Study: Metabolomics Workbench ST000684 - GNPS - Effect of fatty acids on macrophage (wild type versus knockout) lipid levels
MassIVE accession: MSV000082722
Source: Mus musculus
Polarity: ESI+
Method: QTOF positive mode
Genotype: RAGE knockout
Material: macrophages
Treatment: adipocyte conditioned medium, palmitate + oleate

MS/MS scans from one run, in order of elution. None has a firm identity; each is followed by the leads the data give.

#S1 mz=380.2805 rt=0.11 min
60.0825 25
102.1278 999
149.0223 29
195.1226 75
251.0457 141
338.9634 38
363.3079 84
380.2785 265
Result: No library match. Candidate ion formulas, none certain: C22H38NO4+ (score 0.43, explains 35%). Small ions: 102.1278 C6H16N+.

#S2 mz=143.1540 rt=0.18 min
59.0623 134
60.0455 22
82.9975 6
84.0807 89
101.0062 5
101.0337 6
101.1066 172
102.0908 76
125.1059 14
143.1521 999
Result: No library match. No formula scored well. Mass differences fit C3H6 to 101.1066, C3H9N to 84.0807. Small ions: 101.1066 C5H13N2+, 84.0807 C5H10N+. Possible markers: 84.0807 (lysine or pipecolate immonium).

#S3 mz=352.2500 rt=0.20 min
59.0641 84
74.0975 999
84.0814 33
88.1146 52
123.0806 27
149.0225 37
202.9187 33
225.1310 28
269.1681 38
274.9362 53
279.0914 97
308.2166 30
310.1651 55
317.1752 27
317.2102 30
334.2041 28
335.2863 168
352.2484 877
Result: Best ion formula, uncertain: C20H34NO4+. A better scan would help confirm this.

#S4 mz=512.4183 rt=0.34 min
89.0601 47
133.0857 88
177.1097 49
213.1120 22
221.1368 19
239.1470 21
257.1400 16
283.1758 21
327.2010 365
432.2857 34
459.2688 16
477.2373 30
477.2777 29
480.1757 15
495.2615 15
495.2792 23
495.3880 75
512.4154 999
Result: Best ion formula, uncertain: C26H58NO8+. A better scan would help confirm this.
Peaks: 512.4154 C26H58NO8+ precursor | 495.3880 C26H55O8+ loss of NH3 | 327.2010 C14H31O8+ | 283.1758 C12H27O7+ | 213.1120 C11H17O4+ | 133.0857 C6H13O3+ | 89.0601 C4H9O2+
Candidates for C26H54O8 [M+NH4]+, with the chance of each: Dodecylheptaglycol, CCCCCCCCCCCCOCCOCCOCCOCCOCCOCCOCCO, p=0.25 | other, p=0.75

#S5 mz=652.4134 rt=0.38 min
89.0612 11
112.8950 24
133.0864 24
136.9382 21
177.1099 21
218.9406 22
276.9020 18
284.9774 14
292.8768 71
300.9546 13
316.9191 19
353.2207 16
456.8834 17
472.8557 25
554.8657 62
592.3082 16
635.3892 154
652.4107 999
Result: Best ion formula, uncertain: C28H62NO15+. This spectrum alone may not be enough to confirm it.

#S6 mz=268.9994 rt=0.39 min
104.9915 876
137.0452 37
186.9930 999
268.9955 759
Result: Reads as salt cluster ion (C6H9O6Na4+).

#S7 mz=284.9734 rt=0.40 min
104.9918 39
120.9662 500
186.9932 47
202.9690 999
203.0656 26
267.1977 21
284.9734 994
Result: Reads as inorganic or metal-containing ion.

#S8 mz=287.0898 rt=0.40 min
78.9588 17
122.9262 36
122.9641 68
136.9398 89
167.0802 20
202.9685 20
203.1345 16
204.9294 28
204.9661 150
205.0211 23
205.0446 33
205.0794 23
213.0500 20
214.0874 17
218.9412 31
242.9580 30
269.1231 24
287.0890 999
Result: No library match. No formula scored well.

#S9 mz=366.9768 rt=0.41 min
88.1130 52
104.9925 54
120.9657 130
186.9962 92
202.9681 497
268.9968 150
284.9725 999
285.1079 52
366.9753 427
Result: Reads as inorganic or metal-containing ion.

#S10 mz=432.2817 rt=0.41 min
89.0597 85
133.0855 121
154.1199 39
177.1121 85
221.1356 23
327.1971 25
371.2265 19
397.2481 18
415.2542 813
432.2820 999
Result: [M+NH4]+ of C18H38O10, probably Nonaethylene glycol, OCCOCCOCCOCCOCCOCCOCCOCCOCCO. Class: Organooxygen compounds.
Peaks: 432.2820 C18H42NO10+ precursor | 415.2542 C18H39O10+ loss of NH3 | 177.1121 C8H17O4+ from *CCOCCOCCOCCO | 133.0855 C6H13O3+ from *CCOCCOCCO | 89.0597 C4H9O2+ from *CCOCCO
Candidates for C18H38O10 [M+NH4]+, with the chance of each: Nonaethylene glycol, OCCOCCOCCOCCOCCOCCOCCOCCOCCO, p=0.85 | other, p=0.15

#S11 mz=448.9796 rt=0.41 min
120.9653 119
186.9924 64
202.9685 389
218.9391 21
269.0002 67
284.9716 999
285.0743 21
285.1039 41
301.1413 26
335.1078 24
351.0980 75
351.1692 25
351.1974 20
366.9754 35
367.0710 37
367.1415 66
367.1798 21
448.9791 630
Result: Reads as inorganic or metal-containing ion.

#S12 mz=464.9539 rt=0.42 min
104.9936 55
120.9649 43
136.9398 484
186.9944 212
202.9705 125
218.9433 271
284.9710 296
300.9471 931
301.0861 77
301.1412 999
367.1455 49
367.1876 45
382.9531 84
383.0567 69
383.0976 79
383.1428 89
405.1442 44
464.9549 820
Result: Reads as inorganic or metal-containing ion.

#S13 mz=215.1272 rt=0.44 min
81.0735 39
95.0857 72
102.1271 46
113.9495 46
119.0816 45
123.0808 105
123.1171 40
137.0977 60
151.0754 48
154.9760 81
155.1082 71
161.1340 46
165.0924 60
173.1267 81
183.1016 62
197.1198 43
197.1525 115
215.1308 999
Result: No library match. No formula scored well. Mass differences fit CH4O to 183.1016. Small ions: 123.1171 C9H15+, 123.0808 C8H11O+, 95.0857 C7H11+.

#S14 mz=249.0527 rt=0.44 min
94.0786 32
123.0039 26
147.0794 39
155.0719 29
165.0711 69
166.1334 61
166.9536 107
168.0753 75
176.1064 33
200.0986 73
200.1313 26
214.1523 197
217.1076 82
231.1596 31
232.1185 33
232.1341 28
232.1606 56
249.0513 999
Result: Best ion formula, uncertain: C11H14KO4+. Another ion of the same compound would help confirm this.

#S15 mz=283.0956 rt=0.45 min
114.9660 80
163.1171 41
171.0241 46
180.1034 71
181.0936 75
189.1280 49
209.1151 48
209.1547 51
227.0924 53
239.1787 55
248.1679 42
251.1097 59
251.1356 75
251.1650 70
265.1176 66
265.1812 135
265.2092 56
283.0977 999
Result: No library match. No formula scored well.

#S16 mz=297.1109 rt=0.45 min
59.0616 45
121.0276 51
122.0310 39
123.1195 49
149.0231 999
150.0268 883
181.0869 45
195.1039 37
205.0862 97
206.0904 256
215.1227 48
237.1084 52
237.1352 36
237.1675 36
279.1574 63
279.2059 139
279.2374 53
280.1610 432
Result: Best ion formula, uncertain: C18H17O4+.

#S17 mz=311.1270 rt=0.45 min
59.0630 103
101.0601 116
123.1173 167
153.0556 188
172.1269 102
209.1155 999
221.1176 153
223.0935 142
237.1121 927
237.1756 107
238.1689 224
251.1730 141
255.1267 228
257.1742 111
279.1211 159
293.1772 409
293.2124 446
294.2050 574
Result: Best ion formula, uncertain: C19H19O4+. This spectrum alone may not be enough to confirm it.

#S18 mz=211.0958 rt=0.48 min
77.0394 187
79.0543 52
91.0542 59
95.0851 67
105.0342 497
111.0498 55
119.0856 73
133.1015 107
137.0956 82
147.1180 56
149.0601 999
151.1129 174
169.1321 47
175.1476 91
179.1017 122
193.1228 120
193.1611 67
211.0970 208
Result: Likely formula C11H14O4 ([M+H]+, ion C11H15O4+).
Peaks: 211.0970 C11H15O4+ precursor | 149.0601 C9H9O2+ loss of C2H6O2 | 137.0956 C9H13O+ loss of C2H2O3 | 133.1015 C10H13+ loss of CH2O4 | 119.0856 C9H11+ loss of C2H4O4 | 105.0342 C7H5O+ | 95.0851 C7H11+ | 91.0542 C7H7+ | 79.0543 C6H7+ | 77.0394 C6H5+
Candidates for C11H14O4 [M+H]+, with the chance of each: 2-(2-Hydroxyethoxy)ethyl benzoate, O=C(OCCOCCO)c1ccccc1, p=0.40 | 2-(methoxymethoxy)ethyl benzoate, COCOCCOC(=O)c1ccccc1, p=0.21 | other, p=0.39

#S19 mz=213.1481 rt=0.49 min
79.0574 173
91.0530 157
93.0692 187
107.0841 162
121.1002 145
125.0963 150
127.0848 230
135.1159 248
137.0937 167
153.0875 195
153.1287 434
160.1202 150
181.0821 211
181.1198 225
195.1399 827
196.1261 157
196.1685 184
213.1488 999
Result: Composition C12H21O3+; not identified further.

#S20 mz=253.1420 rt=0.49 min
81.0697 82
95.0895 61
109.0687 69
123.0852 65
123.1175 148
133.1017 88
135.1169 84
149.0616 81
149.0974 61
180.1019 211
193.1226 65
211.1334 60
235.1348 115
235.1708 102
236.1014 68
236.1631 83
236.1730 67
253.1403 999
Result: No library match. No formula scored well. Small ions: 135.1169 C10H15+, 133.1017 C10H13+, 123.1175 C9H15+, 81.0697 C6H9+.

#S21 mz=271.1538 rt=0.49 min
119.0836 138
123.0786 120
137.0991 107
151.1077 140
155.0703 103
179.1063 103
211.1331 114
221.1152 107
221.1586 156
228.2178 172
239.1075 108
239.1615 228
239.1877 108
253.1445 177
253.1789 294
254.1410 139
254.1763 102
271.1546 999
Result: Best ion formula, uncertain: C14H23O5+.

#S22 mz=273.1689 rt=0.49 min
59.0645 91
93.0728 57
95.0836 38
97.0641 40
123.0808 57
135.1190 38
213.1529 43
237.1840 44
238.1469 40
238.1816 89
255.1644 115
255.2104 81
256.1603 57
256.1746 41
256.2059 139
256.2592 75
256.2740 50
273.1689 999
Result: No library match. No formula scored well. Small ions: 123.0808 C8H11O+.

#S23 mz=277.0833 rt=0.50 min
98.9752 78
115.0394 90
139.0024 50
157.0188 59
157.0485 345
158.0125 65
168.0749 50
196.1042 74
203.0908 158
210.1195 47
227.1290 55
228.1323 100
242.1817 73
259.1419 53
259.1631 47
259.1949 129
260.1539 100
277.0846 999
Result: Best ion formula, uncertain: C13H18KO4+. Another ion of the same compound would help confirm this.

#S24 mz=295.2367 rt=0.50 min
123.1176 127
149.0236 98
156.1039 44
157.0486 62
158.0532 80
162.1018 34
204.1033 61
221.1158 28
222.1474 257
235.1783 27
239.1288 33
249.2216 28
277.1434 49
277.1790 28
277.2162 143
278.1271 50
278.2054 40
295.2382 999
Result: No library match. No formula scored well.

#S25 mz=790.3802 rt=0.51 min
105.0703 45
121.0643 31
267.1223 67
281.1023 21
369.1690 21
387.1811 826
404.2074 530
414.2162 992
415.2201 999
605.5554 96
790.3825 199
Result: Likely formula C22H26O6 ([2M+NH4]+, ion C44H56NO12+). Another ion of the same compound would help confirm this.
Peaks: 790.3825 C44H56NO12+ precursor | 415.2201 C20H33NO8+• | 404.2074 C22H30NO6+ | 387.1811 C22H27O6+ | 267.1223 C14H19O5+ | 105.0703 C8H9+
